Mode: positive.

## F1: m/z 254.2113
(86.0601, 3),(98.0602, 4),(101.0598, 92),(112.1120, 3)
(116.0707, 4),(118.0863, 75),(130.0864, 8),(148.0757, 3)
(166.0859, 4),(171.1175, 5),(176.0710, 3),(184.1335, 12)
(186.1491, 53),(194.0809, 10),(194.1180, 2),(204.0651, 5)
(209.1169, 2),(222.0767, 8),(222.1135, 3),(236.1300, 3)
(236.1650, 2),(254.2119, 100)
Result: Fragments with one fitting formula: 130.0864 C6H12NO2+, 118.0863 C5H12NO2+, 101.0598 C5H9O2+. No confident formula. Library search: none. RT = 347 s

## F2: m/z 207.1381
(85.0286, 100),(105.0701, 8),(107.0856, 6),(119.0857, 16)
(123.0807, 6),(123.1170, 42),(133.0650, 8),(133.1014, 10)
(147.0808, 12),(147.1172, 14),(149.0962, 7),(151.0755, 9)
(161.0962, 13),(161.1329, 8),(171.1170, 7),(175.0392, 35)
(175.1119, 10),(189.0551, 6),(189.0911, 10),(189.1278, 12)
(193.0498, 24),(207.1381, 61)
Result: Fragments with one fitting formula: 161.1329 C12H17+, 149.0962 C10H13O+, 147.1172 C11H15+, 133.1014 C10H13+, 123.1170 C9H15+, 123.0807 C8H11O+, 119.0857 C9H11+, 107.0856 C8H11+, 105.0701 C8H9+, 85.0286 C4H5O2+. No confident formula. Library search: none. RT = 354 s

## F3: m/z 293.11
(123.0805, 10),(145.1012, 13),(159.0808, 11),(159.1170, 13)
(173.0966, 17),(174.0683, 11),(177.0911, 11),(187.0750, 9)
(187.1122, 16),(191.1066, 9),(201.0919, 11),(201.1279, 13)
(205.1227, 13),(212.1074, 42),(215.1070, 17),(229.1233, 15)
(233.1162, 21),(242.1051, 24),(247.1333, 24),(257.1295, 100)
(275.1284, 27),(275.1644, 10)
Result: Likely calcium adduct ion: CaC14H22N2Cl+. Estimated probability 0.54. RT = 356 s

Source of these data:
Source given for the study: environmental samples
MS platform: Q Exactive
Sample metadata: extract: PPL solid-phase extraction, methanol elution; material: seawater dissolved organic matter; latitude and longitude as deposited: 34.85 N, 121.42 W; method: C18 reverse phase, positive ESI, Q Exactive
Title: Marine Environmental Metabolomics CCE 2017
